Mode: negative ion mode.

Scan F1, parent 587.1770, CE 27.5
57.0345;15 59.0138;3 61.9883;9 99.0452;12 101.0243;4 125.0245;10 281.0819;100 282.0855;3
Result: Main product ions: 281.0819 C17H13O4-, 125.0245 C6H5O3-, 101.0243 C4H5O3-, 99.0452 C5H7O2-, 57.0345 C3H5O-. [M-H]- of C29H32O13; probably Matteuorienate C, Cc1c(OC2OC(COC(=O)CC(C)(O)CC(=O)O)C(O)C(O)C2O)c(C)c2oc(-c3ccccc3)cc(=O)c2c1O or a near isomer.
Ranked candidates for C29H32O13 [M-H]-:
- Matteuorienate C, Cc1c(OC2OC(COC(=O)CC(C)(O)CC(=O)O)C(O)C(O)C2O)c(C)c2oc(-c3ccccc3)cc(=O)c2c1O (80%)
- other (20%)

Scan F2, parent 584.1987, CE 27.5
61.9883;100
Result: Ranked ion formulas (unconfirmed): C26H34NO14-, score 0.82. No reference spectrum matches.

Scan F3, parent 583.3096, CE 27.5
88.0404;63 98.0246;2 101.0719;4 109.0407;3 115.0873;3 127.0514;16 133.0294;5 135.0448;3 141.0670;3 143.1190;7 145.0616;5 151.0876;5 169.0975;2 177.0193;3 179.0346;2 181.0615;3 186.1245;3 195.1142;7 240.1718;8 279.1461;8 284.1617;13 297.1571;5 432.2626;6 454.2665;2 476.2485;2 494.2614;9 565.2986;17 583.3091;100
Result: Mass differences fit H2O to 565.2986. Assigned ions: 565.2986 C26H41N6O8-, 127.0514 C5H7N2O2-, 88.0404 C3H6NO2-. Tentative composition C26H43N6O9-.

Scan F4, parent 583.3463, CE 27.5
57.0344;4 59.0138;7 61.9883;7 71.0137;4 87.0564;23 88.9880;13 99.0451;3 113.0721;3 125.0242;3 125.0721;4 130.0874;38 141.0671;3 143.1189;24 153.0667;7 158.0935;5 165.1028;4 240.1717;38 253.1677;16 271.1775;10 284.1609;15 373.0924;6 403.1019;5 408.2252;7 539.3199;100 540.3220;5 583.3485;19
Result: Peaks explained: 539.3199 C25H43N6O7-, 240.1717 C12H22N3O2-. Tentative composition C27H47N6O8-.

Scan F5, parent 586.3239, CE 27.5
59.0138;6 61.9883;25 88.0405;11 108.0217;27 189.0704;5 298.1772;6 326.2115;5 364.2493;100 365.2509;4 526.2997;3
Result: Peaks explained: 364.2493 C21H34NO4-, 189.0704 C15H9-, 88.0405 C3H6NO2-, 59.0138 C2H3O2-. Tentative composition C29H48NO11-.

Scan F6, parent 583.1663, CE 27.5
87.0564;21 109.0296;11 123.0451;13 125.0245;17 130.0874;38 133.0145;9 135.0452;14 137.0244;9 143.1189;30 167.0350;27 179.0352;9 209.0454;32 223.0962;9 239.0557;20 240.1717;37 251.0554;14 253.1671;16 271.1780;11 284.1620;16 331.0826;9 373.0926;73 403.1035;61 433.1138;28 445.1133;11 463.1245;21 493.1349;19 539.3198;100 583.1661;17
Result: Mass differences fit C6H12O6 to 403.1035. Fragment formulas: 463.1245 C22H23O11-, 433.1138 C21H21O10-, 403.1035 C20H19O9-, 373.0926 C19H17O8-, 209.0454 C10H9O5-, 167.0350 C8H7O4-. C26H31O15-; most likely C26H32O15 as [M-H]-. No structure assigned.

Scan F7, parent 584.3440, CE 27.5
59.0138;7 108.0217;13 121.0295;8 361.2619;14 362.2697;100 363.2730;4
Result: C30H50NO10-; most likely C28H47NO8 as [M+CH3COO]-. No structure assigned.

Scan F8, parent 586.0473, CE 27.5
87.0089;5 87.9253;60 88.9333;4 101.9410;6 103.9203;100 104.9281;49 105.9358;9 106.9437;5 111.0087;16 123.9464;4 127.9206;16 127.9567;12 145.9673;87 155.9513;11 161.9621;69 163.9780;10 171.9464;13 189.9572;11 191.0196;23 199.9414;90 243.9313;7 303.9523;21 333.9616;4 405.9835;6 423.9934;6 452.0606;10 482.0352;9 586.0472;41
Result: Likely inorganic or metal-containing ion.

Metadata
Source given for the study: Pinellia ternata
MS platform: Q Exactive
Dataset: Reference metabolome of Pinellia ternata, several tissues, redundant spectra removed
